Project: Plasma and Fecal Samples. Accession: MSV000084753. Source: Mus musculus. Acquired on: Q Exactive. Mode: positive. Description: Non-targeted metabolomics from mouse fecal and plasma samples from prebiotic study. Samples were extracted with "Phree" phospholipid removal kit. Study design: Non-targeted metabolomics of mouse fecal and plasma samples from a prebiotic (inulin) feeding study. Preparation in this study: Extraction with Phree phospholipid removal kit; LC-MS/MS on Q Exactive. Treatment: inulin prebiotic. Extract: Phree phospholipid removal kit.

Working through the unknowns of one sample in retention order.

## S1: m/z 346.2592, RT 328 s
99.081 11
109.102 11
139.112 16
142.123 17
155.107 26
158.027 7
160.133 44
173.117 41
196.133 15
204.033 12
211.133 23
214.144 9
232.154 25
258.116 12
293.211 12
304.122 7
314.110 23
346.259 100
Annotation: Fragment formulas: 232.154 C11H22NO4+, 173.117 C9H17O3+, 160.133 C8H18NO2+, 155.107 C9H15O2+, 142.123 C8H16NO+, 139.112 C9H15O+. Likely formula C18H35NO5 ([M+H]+, ion C18H36NO5+). (p = 0.86)

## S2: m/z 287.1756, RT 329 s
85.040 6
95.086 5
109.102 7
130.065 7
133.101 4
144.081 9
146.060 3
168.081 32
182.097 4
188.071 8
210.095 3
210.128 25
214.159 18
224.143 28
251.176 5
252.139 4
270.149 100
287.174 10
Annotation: Neutral losses: NH3 to 270.149. Fragments: 270.149 C17H20NO2+, 168.081 C12H10N+. Likely CCCCCC1NC(C(=O)O)Cc2c1[nH]c1ccccc21 (C17H22N2O2, [M+H]+). (p = 0.70).
Possible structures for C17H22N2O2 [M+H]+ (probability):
CCCCCC1NC(C(=O)O)Cc2c1[nH]c1ccccc21: 0.70
other: 0.30

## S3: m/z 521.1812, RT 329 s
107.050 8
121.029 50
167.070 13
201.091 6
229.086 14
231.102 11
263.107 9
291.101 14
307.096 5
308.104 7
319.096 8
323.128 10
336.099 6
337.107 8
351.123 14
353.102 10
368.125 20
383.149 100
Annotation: Fragments: 383.149 C22H23O6+, 351.123 C21H19O5+, 291.101 C19H15O3+, 121.029 C7H5O2+. Likely formula C29H28O9 ([M+H]+, ion C29H29O9+). (p = 0.71)

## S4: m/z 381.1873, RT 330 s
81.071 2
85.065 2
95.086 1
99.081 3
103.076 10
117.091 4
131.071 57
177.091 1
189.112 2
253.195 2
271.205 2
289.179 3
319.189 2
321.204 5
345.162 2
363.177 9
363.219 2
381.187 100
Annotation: Neutral losses: H2O to 363.177. Ion formula probably C15H29N2O9+. This spectrum alone may not be enough to confirm it. (p = 0.69)

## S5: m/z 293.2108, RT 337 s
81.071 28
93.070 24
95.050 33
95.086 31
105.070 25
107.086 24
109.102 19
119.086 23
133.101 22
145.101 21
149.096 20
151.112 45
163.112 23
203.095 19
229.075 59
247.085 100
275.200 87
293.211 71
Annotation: Neutral losses: H2O to 275.200. Main product ions: 275.200 C18H27O2+, 151.112 C10H15O+, 95.050 C6H7O+. The ion is C18H29O3+. (p = 1.00).
Possible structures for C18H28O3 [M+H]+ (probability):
FA 18:4+1O, CCC=CCC1C(=O)C=CC1CCCCCCCC(=O)O: 0.06
10-OPDA, CCC=CCC1C=CC(=O)C1CCCCCCCC(=O)O: 0.03
other: 0.91

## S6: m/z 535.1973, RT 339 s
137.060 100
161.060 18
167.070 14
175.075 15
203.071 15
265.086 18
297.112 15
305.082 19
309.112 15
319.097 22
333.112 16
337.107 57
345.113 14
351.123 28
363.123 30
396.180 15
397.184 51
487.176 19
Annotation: Fragments: 363.123 C22H19O5+, 337.107 C20H17O5+, 137.060 C8H9O2+. Tentatively COc1cc(C2Oc3c(OC)cc(C4Oc5c(OC)cc(C=CC=O)cc5C4CO)cc3C2CO)ccc1O or a related isomer (C30H30O9, [M+H]+). (p = 0.51).
Possible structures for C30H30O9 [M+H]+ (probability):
COc1cc(C2Oc3c(OC)cc(C4Oc5c(OC)cc(C=CC=O)cc5C4CO)cc3C2CO)ccc1O: 0.43
other: 0.57

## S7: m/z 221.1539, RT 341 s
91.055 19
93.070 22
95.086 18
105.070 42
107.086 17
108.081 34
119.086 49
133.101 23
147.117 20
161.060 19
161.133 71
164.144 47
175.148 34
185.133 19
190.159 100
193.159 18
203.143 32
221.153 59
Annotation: Neutral losses: H2O to 203.143, 2 H2O to 185.133, CH2O2 to 175.148, C2H4O2 to 161.133. Fragments with one fitting formula: 164.144 C11H18N+, 161.133 C12H17+, 133.101 C10H13+, 119.086 C9H11+, 105.070 C8H9+. Formula: undetermined. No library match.

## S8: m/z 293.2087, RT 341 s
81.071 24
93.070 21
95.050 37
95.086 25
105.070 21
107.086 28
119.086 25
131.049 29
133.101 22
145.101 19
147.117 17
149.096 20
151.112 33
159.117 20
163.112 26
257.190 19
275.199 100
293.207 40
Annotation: Neutral losses: H2O to 275.199. Fragments with one fitting formula: 95.086 C7H11+, 93.070 C7H9+, 81.071 C6H9+. Formula candidates: C16H30NaO3+, score 0.17. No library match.

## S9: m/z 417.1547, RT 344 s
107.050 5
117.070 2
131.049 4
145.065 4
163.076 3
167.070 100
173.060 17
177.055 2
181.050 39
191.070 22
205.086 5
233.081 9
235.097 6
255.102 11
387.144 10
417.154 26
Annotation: Neutral losses: CH2O to 387.144, C6H10O5 to 255.102. Fragment formulas: 387.144 C21H23O7+, 255.102 C16H15O3+, 191.070 C11H11O3+, 181.050 C9H9O4+, 173.060 C11H9O2+, 167.070 C9H11O3+. [M+H-H2O]+ of C22H26O9; best candidate, uncertain: Ciwujiatone, COc1cc(C(=O)C2COC(c3cc(OC)c(O)c(OC)c3)C2CO)cc(OC)c1O. Class: Furanoid lignans. (p = 0.59).
Possible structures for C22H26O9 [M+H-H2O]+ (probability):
Ciwujiatone, COc1cc(C(=O)C2COC(c3cc(OC)c(O)c(OC)c3)C2CO)cc(OC)c1O: 0.59
COc1cc(C2OCC3C2COC3(O)c2cc(OC)c(O)c(OC)c2)cc(OC)c1O (in silico): 0.03
other: 0.38

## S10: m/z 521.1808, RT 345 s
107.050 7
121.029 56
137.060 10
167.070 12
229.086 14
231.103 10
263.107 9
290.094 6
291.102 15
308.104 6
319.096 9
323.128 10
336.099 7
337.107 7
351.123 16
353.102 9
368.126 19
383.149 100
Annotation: Peaks explained: 383.149 C22H23O6+, 121.029 C7H5O2+. Likely formula C29H28O9 ([M+H]+, ion C29H29O9+). (p = 0.71)

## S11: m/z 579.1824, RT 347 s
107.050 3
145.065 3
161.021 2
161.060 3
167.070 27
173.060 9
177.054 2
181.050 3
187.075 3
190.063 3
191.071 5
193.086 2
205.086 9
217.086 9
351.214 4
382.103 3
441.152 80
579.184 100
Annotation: Likely formula C29H32O11 ([M+Na]+, ion C29H32NaO11+). This ion alone may not settle the call. (p = 0.87)

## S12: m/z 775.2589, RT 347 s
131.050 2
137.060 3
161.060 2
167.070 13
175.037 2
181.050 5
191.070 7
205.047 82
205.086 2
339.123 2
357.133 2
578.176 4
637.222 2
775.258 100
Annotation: Likely COc1cc(C(O)C(CO)Oc2c(OC)cc(C3OCC(C(O)c4cc(OC)c(O)c(OC)c4)C3COC(=O)c3ccc(O)cc3)cc2OC)ccc1O (C39H44O15, [M+Na]+). (p = 0.73).
Possible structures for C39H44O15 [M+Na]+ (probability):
COc1cc(C(O)C(CO)Oc2c(OC)cc(C3OCC(C(O)c4cc(OC)c(O)c(OC)c4)C3COC(=O)c3ccc(O)cc3)cc2OC)ccc1O: 0.73
other: 0.27

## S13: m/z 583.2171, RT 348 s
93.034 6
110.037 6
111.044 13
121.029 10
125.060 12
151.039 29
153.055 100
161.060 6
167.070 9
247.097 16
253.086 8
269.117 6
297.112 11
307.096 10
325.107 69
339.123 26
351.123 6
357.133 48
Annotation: Peaks explained: 357.133 C20H21O6+, 325.107 C19H17O5+, 153.055 C8H9O3+. Ion formula probably C31H35O11+. (p = 0.81)

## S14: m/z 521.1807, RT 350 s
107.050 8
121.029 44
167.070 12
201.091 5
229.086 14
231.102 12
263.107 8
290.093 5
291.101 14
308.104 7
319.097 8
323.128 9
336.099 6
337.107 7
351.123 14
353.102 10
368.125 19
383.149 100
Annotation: Assigned ions: 383.149 C22H23O6+, 121.029 C7H5O2+. Likely formula C29H28O9 ([M+H]+, ion C29H29O9+). (p = 0.70)

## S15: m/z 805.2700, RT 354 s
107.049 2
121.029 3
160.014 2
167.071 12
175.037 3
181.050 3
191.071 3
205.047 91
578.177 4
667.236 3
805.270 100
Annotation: Likely formula C40H46O16 ([M+Na]+, ion C40H46NaO16+). This ion alone may not settle the call. (p = 0.73)

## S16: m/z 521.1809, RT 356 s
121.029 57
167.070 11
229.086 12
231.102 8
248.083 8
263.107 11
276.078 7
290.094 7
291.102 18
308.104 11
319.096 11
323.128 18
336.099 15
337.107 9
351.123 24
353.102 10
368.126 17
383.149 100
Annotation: Main product ions: 383.149 C22H23O6+, 121.029 C7H5O2+. Likely formula C29H28O9 ([M+H]+, ion C29H29O9+). (p = 0.70)

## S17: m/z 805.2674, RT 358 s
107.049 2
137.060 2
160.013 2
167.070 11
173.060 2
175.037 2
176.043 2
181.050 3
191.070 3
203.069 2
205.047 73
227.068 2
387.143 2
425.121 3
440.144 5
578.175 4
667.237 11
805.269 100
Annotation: Likely formula C40H46O16 ([M+Na]+, ion C40H46NaO16+). This ion alone may not settle the call. (p = 0.87)

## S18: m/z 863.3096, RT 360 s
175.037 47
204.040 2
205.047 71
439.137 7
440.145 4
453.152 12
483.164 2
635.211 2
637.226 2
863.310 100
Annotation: Ion formula probably C43H52NaO17+. (p = 0.66).
Possible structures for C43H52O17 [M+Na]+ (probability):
COc1cc(C(O)C(CO)Oc2c(OC)cc(C(O)C(CO)Oc3c(OC)cc(C4OCC5C(c6cc(OC)c(O)c(OC)c6)OCC45)cc3OC)cc2OC)ccc1O: 0.30
5'-Methoxyhedyotisol A, COc1cc(C(O)C(CO)Oc2c(OC)cc(C3OCC4C(c5cc(OC)c(OC(CO)C(O)c6cc(OC)c(O)c(OC)c6)c(OC)c5)OCC34)cc2OC)ccc1O: 0.23
COc1ccc(C(O)C(CO)Oc2c(OC)cc(C3OCC4C(c5cc(OC)c(OC(CO)C(O)c6cc(OC)c(O)c(OC)c6)c(OC)c5)OCC34)cc2OC)cc1O: 0.04
other: 0.43

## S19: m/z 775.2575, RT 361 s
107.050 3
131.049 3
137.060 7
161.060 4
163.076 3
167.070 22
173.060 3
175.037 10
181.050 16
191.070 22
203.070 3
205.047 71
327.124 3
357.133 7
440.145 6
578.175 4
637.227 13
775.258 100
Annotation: Peaks explained: 205.047 C9H10NaO4+, 191.070 C11H11O3+, 181.050 C9H9O4+, 167.070 C9H11O3+. Likely COc1cc(C(O)C(CO)Oc2c(OC)cc(C3OCC(C(O)c4cc(OC)c(O)c(OC)c4)C3COC(=O)c3ccc(O)cc3)cc2OC)ccc1O (C39H44O15, [M+Na]+). (p = 0.72).
Possible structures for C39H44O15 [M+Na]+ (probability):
COc1cc(C(O)C(CO)Oc2c(OC)cc(C3OCC(C(O)c4cc(OC)c(O)c(OC)c4)C3COC(=O)c3ccc(O)cc3)cc2OC)ccc1O: 0.72
other: 0.28

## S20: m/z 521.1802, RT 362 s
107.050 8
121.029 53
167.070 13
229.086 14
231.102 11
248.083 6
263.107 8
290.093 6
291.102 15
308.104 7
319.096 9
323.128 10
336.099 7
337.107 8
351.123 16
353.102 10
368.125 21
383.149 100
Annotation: Assigned ions: 383.149 C22H23O6+, 351.123 C21H19O5+, 291.102 C19H15O3+, 121.029 C7H5O2+. Likely formula C29H28O9 ([M+H]+, ion C29H29O9+). (p = 0.71)

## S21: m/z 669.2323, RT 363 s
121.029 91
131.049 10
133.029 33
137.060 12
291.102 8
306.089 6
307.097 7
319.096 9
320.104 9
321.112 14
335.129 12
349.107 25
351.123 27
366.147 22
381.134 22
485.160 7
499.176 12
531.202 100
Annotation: Formula candidates: C38H37O11+, score 0.49; C31H42O14P+, score 0.10. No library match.

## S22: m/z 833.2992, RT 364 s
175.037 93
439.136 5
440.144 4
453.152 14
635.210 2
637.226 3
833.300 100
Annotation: Assigned ions: 453.152 C23H26NaO8+, 439.136 C22H24NaO8+, 175.037 C8H8NaO3+. Likely formula C42H50O16 ([M+Na]+, ion C42H50NaO16+). (p = 0.84).
Possible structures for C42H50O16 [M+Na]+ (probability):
COc1cc(C(O)C(CO)Oc2c(OC)cc(C3OCC4C(c5cc(OC)c(OC(CO)C(O)c6ccc(O)c(OC)c6)c(OC)c5)OCC34)cc2OC)ccc1O: 0.22
COc1cc(C(O)C(CO)Oc2ccc(C(O)C(CO)Oc3c(OC)cc(C4OCC5C(c6cc(OC)c(O)c(OC)c6)OCC45)cc3OC)cc2OC)ccc1O: 0.06
COc1cc(C(O)C(CO)Oc2c(OC)cc(C(O)C(CO)Oc3c(OC)cc(C4Oc5c(OC)cc(C=CCO)cc5C4CO)cc3OC)cc2OC)ccc1O: 0.05
COc1cc(C(O)C(CO)Oc2c(OC)cc(C3OCC4C(c5cc(OC)c(OC(CO)C(O)c6cccc(O)c6OC)c(OC)c5)OCC34)cc2OC)ccc1O: 0.04
other: 0.63

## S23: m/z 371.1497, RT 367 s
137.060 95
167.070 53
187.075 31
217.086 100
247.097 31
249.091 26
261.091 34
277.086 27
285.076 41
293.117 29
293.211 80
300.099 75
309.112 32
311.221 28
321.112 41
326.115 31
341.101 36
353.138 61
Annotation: Fragment formulas: 217.086 C13H13O3+, 137.060 C8H9O2+. [M+H-H2O]+ of C21H24O7; best candidate, uncertain: Medioresil, COc1cc(C2OCC3C(c4cc(OC)c(O)c(OC)c4)OCC23)ccc1O. (p = 0.50).
Possible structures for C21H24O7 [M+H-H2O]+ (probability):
Medioresil, COc1cc(C2OCC3C(c4cc(OC)c(O)c(OC)c4)OCC23)ccc1O: 0.50
other: 0.50

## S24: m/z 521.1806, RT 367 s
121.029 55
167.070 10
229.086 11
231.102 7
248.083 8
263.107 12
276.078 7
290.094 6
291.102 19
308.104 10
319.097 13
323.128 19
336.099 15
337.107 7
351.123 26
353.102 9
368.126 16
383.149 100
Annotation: Likely formula C29H28O9 ([M+H]+, ion C29H29O9+). (p = 0.70)

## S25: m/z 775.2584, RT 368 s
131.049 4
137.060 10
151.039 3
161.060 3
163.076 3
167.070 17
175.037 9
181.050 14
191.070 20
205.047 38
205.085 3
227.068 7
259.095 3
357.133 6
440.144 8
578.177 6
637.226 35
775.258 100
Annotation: Assigned ions: 637.226 C32H38NaO12+, 205.047 C9H10NaO4+, 191.070 C11H11O3+, 167.070 C9H11O3+. Likely COc1cc(C(O)C(CO)Oc2c(OC)cc(C3OCC(C(O)c4cc(OC)c(O)c(OC)c4)C3COC(=O)c3ccc(O)cc3)cc2OC)ccc1O (C39H44O15, [M+Na]+). (p = 0.71).
Possible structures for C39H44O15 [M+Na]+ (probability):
COc1cc(C(O)C(CO)Oc2c(OC)cc(C3OCC(C(O)c4cc(OC)c(O)c(OC)c4)C3COC(=O)c3ccc(O)cc3)cc2OC)ccc1O: 0.71
other: 0.29
